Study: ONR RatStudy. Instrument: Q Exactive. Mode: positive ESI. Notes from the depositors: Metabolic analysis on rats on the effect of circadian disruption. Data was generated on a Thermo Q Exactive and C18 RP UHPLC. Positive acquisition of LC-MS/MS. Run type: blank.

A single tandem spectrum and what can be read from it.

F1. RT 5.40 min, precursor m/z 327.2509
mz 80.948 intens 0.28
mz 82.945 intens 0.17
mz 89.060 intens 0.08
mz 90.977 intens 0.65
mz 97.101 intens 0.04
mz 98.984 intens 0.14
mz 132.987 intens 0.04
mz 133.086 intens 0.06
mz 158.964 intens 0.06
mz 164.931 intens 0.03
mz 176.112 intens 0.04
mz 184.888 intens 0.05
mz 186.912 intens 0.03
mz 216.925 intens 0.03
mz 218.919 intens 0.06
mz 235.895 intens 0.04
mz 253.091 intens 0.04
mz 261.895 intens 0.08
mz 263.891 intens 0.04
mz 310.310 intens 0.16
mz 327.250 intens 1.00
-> Ion formula C17H36NaO4+; adduct and structure open. This ion alone may not settle the call. Much of the strong signal is not assigned to this ion.
